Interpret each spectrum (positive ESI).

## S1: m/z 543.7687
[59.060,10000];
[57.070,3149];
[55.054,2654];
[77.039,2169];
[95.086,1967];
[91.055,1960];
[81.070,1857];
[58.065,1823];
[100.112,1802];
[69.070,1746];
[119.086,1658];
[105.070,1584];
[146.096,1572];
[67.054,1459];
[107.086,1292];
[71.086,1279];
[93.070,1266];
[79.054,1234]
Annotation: Fragments with one fitting formula: 119.086 C9H11+, 107.086 C8H11+, 105.070 C8H9+, 100.112 C6H14N+, 95.086 C7H11+, 93.070 C7H9+, 91.055 C7H7+, 81.070 C6H9+, 79.054 C6H7+, 77.039 C6H5+, 71.086 C5H11+, 69.070 C5H9+, 67.054 C5H7+, 59.060 C2H7N2+, 58.065 C3H8N+, 57.070 C4H9+, 55.054 C4H7+. RT 800 s.

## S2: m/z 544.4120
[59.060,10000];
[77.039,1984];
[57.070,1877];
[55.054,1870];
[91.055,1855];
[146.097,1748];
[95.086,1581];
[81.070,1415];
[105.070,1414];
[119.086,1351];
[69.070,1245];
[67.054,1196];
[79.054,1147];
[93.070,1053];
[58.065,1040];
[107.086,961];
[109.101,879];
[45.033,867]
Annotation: Fragments with one fitting formula: 119.086 C9H11+, 109.101 C8H13+, 107.086 C8H11+, 105.070 C8H9+, 95.086 C7H11+, 93.070 C7H9+, 91.055 C7H7+, 81.070 C6H9+, 79.054 C6H7+, 77.039 C6H5+, 69.070 C5H9+, 67.054 C5H7+, 59.060 C2H7N2+, 58.065 C3H8N+, 57.070 C4H9+, 55.054 C4H7+, 45.033 C2H5O+. RT 785 s.

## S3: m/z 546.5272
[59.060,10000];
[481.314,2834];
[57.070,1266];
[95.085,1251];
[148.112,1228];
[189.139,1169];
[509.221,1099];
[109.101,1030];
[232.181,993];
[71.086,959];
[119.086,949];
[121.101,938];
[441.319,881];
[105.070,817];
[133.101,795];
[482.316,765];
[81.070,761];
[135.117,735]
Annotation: Fragments with one fitting formula: 148.112 C10H14N+, 135.117 C10H15+, 133.101 C10H13+, 121.101 C9H13+, 119.086 C9H11+, 109.101 C8H13+, 105.070 C8H9+, 95.085 C7H11+, 81.070 C6H9+, 71.086 C5H11+, 59.060 C2H7N2+, 57.070 C4H9+. RT 790 s.

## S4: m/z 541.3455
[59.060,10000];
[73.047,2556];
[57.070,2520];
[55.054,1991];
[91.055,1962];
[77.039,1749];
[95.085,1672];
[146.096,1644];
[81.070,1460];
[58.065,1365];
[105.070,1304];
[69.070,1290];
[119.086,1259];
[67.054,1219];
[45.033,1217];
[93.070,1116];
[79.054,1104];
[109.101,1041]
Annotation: Tentative composition C24H45N8O6+. The call may need more than this one scan. Estimated probability 0.70. RT 795 s.
Fragment ions: m/z 45.033 C2H5O+ | m/z 55.054 C4H7+ | m/z 57.070 C4H9+ | m/z 58.065 C3H8N+ | m/z 59.060 C2H7N2+ | m/z 67.054 C5H7+ | m/z 69.070 C5H9+ | m/z 77.039 C6H5+ | m/z 79.054 C6H7+ | m/z 81.070 C6H9+ | m/z 91.055 C7H7+ | m/z 93.070 C7H9+ | m/z 95.085 C7H11+ | m/z 105.070 C8H9+ | m/z 109.101 C8H13+ | m/z 119.086 C9H11+

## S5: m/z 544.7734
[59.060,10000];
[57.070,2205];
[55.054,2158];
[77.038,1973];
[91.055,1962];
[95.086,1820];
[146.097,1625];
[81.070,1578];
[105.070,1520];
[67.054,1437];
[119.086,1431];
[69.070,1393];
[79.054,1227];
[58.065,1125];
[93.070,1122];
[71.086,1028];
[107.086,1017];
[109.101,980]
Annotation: Fragments with one fitting formula: 119.086 C9H11+, 109.101 C8H13+, 107.086 C8H11+, 105.070 C8H9+, 95.086 C7H11+, 93.070 C7H9+, 91.055 C7H7+, 81.070 C6H9+, 79.054 C6H7+, 77.038 C6H5+, 71.086 C5H11+, 69.070 C5H9+, 67.054 C5H7+, 59.060 C2H7N2+, 58.065 C3H8N+, 57.070 C4H9+, 55.054 C4H7+. RT 790 s.

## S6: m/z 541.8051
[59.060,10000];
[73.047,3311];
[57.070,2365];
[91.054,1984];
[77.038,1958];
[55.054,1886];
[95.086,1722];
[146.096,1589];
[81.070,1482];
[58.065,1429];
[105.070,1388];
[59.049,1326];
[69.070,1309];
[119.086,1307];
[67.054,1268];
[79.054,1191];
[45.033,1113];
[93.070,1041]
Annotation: Fragments with one fitting formula: 119.086 C9H11+, 105.070 C8H9+, 95.086 C7H11+, 93.070 C7H9+, 91.054 C7H7+, 81.070 C6H9+, 79.054 C6H7+, 77.038 C6H5+, 69.070 C5H9+, 67.054 C5H7+, 59.060 C2H7N2+, 59.049 C3H7O+, 58.065 C3H8N+, 57.070 C4H9+, 55.054 C4H7+. RT 794 s.

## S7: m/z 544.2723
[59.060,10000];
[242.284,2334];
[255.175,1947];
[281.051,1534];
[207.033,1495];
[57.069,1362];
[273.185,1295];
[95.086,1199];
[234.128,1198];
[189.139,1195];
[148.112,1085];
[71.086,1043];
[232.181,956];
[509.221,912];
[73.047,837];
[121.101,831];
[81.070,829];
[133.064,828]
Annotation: Fragments with one fitting formula: 148.112 C10H14N+, 121.101 C9H13+, 95.086 C7H11+, 81.070 C6H9+, 71.086 C5H11+, 59.060 C2H7N2+, 57.069 C4H9+. RT 795 s.

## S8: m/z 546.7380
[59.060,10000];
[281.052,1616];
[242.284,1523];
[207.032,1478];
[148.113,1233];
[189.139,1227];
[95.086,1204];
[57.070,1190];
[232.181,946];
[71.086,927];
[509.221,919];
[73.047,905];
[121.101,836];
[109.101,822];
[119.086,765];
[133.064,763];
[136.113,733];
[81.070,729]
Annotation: Fragments with one fitting formula: 148.113 C10H14N+, 121.101 C9H13+, 119.086 C9H11+, 109.101 C8H13+, 95.086 C7H11+, 81.070 C6H9+, 71.086 C5H11+, 59.060 C2H7N2+, 57.070 C4H9+. RT 793 s.

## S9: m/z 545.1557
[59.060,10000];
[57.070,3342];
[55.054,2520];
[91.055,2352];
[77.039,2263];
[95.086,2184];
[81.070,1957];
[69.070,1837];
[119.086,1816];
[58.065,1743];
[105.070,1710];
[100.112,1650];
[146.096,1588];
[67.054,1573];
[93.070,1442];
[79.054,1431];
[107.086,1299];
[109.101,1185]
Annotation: Fragments with one fitting formula: 119.086 C9H11+, 109.101 C8H13+, 107.086 C8H11+, 105.070 C8H9+, 100.112 C6H14N+, 95.086 C7H11+, 93.070 C7H9+, 91.055 C7H7+, 81.070 C6H9+, 79.054 C6H7+, 77.039 C6H5+, 69.070 C5H9+, 67.054 C5H7+, 59.060 C2H7N2+, 58.065 C3H8N+, 57.070 C4H9+, 55.054 C4H7+. Formula candidates: C30H29N2O4S2+ (score 0.14, explains 100%); C29H25N2O9+ (score 0.10, explains 100%). RT 799 s.

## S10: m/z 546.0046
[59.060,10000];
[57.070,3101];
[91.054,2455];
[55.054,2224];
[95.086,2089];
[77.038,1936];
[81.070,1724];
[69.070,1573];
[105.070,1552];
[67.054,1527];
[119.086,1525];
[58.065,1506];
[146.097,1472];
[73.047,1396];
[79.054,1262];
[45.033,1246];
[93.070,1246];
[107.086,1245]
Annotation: Fragments with one fitting formula: 119.086 C9H11+, 107.086 C8H11+, 105.070 C8H9+, 95.086 C7H11+, 93.070 C7H9+, 91.054 C7H7+, 81.070 C6H9+, 79.054 C6H7+, 77.038 C6H5+, 69.070 C5H9+, 67.054 C5H7+, 59.060 C2H7N2+, 58.065 C3H8N+, 57.070 C4H9+, 55.054 C4H7+, 45.033 C2H5O+. RT 797 s.

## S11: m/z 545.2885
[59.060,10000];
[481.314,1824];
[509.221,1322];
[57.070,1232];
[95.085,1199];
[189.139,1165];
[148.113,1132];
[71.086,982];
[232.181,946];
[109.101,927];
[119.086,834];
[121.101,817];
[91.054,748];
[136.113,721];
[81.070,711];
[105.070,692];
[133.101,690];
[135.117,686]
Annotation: Fragments with one fitting formula: 148.113 C10H14N+, 135.117 C10H15+, 133.101 C10H13+, 121.101 C9H13+, 119.086 C9H11+, 109.101 C8H13+, 105.070 C8H9+, 95.085 C7H11+, 91.054 C7H7+, 81.070 C6H9+, 71.086 C5H11+, 59.060 C2H7N2+, 57.070 C4H9+. RT 791 s.

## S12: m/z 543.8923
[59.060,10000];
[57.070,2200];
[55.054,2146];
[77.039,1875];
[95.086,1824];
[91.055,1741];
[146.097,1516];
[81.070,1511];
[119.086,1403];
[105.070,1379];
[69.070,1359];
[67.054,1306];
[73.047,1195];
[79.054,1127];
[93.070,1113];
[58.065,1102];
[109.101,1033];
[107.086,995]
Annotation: Fragments with one fitting formula: 119.086 C9H11+, 109.101 C8H13+, 107.086 C8H11+, 105.070 C8H9+, 95.086 C7H11+, 93.070 C7H9+, 91.055 C7H7+, 81.070 C6H9+, 79.054 C6H7+, 77.039 C6H5+, 69.070 C5H9+, 67.054 C5H7+, 59.060 C2H7N2+, 58.065 C3H8N+, 57.070 C4H9+, 55.054 C4H7+. RT 790 s.

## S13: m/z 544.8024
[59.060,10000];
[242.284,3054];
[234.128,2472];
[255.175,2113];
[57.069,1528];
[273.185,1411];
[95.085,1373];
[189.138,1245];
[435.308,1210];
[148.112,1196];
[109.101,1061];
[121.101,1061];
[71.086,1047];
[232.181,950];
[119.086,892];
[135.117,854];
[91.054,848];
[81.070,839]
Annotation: Fragments with one fitting formula: 148.112 C10H14N+, 135.117 C10H15+, 121.101 C9H13+, 119.086 C9H11+, 109.101 C8H13+, 95.085 C7H11+, 91.054 C7H7+, 81.070 C6H9+, 71.086 C5H11+, 59.060 C2H7N2+, 57.069 C4H9+. RT 796 s.

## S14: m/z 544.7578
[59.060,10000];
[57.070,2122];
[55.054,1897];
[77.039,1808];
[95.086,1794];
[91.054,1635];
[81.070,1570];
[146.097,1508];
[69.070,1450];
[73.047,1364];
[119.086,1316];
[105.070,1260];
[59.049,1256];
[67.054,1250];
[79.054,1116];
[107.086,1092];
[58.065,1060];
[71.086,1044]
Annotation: Fragments with one fitting formula: 119.086 C9H11+, 107.086 C8H11+, 105.070 C8H9+, 95.086 C7H11+, 91.054 C7H7+, 81.070 C6H9+, 79.054 C6H7+, 77.039 C6H5+, 71.086 C5H11+, 69.070 C5H9+, 67.054 C5H7+, 59.060 C2H7N2+, 59.049 C3H7O+, 58.065 C3H8N+, 57.070 C4H9+, 55.054 C4H7+. RT 791 s.

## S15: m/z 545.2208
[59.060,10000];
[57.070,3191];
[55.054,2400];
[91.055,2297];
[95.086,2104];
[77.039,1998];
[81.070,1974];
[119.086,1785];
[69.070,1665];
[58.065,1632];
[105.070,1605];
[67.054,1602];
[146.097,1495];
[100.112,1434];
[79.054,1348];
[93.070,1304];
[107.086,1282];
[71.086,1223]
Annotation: Fragments with one fitting formula: 119.086 C9H11+, 107.086 C8H11+, 105.070 C8H9+, 100.112 C6H14N+, 95.086 C7H11+, 93.070 C7H9+, 91.055 C7H7+, 81.070 C6H9+, 79.054 C6H7+, 77.039 C6H5+, 71.086 C5H11+, 69.070 C5H9+, 67.054 C5H7+, 59.060 C2H7N2+, 58.065 C3H8N+, 57.070 C4H9+, 55.054 C4H7+. RT 798 s.

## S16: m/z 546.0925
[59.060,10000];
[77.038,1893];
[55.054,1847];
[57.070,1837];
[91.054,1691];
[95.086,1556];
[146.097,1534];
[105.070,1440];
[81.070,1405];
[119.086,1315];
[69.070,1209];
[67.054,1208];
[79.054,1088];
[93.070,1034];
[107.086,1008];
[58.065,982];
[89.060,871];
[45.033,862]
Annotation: Fragments with one fitting formula: 119.086 C9H11+, 107.086 C8H11+, 105.070 C8H9+, 95.086 C7H11+, 93.070 C7H9+, 91.054 C7H7+, 89.060 C4H9O2+, 81.070 C6H9+, 79.054 C6H7+, 77.038 C6H5+, 69.070 C5H9+, 67.054 C5H7+, 59.060 C2H7N2+, 58.065 C3H8N+, 57.070 C4H9+, 55.054 C4H7+, 45.033 C2H5O+. RT 787 s.

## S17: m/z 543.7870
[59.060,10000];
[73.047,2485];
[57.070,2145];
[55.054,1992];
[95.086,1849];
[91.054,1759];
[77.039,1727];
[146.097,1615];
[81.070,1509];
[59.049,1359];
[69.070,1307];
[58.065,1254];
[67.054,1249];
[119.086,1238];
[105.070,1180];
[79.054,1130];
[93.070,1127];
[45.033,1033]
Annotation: Fragments with one fitting formula: 119.086 C9H11+, 105.070 C8H9+, 95.086 C7H11+, 93.070 C7H9+, 91.054 C7H7+, 81.070 C6H9+, 79.054 C6H7+, 77.039 C6H5+, 69.070 C5H9+, 67.054 C5H7+, 59.060 C2H7N2+, 59.049 C3H7O+, 58.065 C3H8N+, 57.070 C4H9+, 55.054 C4H7+, 45.033 C2H5O+. RT 793 s.

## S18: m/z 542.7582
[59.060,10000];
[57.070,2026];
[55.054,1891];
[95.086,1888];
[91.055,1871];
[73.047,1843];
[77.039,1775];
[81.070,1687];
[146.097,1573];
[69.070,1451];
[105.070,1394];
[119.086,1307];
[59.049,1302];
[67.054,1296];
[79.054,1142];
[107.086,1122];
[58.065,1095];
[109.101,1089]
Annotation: Fragments with one fitting formula: 119.086 C9H11+, 109.101 C8H13+, 107.086 C8H11+, 105.070 C8H9+, 95.086 C7H11+, 91.055 C7H7+, 81.070 C6H9+, 79.054 C6H7+, 77.039 C6H5+, 69.070 C5H9+, 67.054 C5H7+, 59.060 C2H7N2+, 59.049 C3H7O+, 58.065 C3H8N+, 57.070 C4H9+, 55.054 C4H7+. RT 792 s.

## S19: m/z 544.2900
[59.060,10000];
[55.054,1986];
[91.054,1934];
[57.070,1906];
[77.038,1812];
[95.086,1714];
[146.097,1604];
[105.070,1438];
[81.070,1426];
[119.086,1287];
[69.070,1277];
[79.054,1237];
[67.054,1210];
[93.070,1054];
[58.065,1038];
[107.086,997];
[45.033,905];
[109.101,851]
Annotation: Fragments with one fitting formula: 119.086 C9H11+, 109.101 C8H13+, 107.086 C8H11+, 105.070 C8H9+, 95.086 C7H11+, 93.070 C7H9+, 91.054 C7H7+, 81.070 C6H9+, 79.054 C6H7+, 77.038 C6H5+, 69.070 C5H9+, 67.054 C5H7+, 59.060 C2H7N2+, 58.065 C3H8N+, 57.070 C4H9+, 55.054 C4H7+, 45.033 C2H5O+. RT 787 s.

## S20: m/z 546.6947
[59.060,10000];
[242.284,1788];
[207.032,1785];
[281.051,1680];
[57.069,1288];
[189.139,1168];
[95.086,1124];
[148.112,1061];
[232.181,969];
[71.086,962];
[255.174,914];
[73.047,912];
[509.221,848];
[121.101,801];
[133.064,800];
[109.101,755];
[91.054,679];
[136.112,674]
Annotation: Fragments with one fitting formula: 148.112 C10H14N+, 136.112 C9H14N+, 121.101 C9H13+, 109.101 C8H13+, 95.086 C7H11+, 91.054 C7H7+, 71.086 C5H11+, 59.060 C2H7N2+. RT 794 s.

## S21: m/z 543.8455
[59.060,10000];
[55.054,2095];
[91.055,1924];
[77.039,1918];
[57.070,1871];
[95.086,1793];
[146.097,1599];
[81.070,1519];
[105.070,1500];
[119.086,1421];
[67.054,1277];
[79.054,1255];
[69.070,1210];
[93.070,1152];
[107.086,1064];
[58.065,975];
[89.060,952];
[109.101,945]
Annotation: Fragments with one fitting formula: 119.086 C9H11+, 109.101 C8H13+, 107.086 C8H11+, 105.070 C8H9+, 95.086 C7H11+, 93.070 C7H9+, 91.055 C7H7+, 89.060 C4H9O2+, 81.070 C6H9+, 79.054 C6H7+, 77.039 C6H5+, 69.070 C5H9+, 67.054 C5H7+, 59.060 C2H7N2+, 58.065 C3H8N+, 57.070 C4H9+, 55.054 C4H7+. RT 788 s.

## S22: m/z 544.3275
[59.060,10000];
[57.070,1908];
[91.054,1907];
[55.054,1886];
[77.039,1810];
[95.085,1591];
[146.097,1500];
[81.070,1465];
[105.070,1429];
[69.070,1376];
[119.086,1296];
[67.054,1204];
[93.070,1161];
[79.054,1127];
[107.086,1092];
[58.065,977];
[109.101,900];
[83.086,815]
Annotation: Fragments with one fitting formula: 119.086 C9H11+, 109.101 C8H13+, 107.086 C8H11+, 105.070 C8H9+, 95.085 C7H11+, 93.070 C7H9+, 91.054 C7H7+, 83.086 C6H11+, 81.070 C6H9+, 79.054 C6H7+, 77.039 C6H5+, 69.070 C5H9+, 67.054 C5H7+, 59.060 C2H7N2+, 58.065 C3H8N+, 57.070 C4H9+, 55.054 C4H7+. Formula candidates: C32H42N5O3+ (score 0.14, explains 93%). RT 786 s.

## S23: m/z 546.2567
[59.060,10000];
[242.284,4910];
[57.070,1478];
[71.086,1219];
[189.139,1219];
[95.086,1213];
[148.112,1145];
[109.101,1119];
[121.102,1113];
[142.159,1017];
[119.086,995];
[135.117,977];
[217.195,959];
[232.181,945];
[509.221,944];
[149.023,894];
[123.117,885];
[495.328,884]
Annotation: Fragments with one fitting formula: 148.112 C10H14N+, 142.159 C9H20N+, 135.117 C10H15+, 123.117 C9H15+, 121.102 C9H13+, 119.086 C9H11+, 109.101 C8H13+, 95.086 C7H11+, 71.086 C5H11+, 59.060 C2H7N2+, 57.070 C4H9+. Formula candidates: C29H37N3NaO6+ (score 0.08, explains 92%). RT 799 s.

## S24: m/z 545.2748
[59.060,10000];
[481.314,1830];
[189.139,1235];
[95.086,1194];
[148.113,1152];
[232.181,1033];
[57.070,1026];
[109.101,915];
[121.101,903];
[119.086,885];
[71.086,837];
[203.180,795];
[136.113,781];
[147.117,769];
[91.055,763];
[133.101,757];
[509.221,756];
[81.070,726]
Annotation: Fragments with one fitting formula: 147.117 C11H15+, 133.101 C10H13+, 121.101 C9H13+, 119.086 C9H11+, 109.101 C8H13+, 95.086 C7H11+, 91.055 C7H7+, 81.070 C6H9+, 71.086 C5H11+, 59.060 C2H7N2+, 57.070 C4H9+. Formula candidates: C23H41N6O7S+ (score 0.08, explains 87%). RT 789 s.

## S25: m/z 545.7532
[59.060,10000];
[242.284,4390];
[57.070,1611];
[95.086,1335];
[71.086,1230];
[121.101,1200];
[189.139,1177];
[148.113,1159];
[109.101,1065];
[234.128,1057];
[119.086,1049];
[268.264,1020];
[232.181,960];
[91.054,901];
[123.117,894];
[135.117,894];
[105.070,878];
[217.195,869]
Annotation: Fragments with one fitting formula: 148.113 C10H14N+, 135.117 C10H15+, 123.117 C9H15+, 121.101 C9H13+, 119.086 C9H11+, 109.101 C8H13+, 105.070 C8H9+, 95.086 C7H11+, 91.054 C7H7+, 71.086 C5H11+, 59.060 C2H7N2+, 57.070 C4H9+. RT 799 s.

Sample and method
Organism listed for the study: Water
Sample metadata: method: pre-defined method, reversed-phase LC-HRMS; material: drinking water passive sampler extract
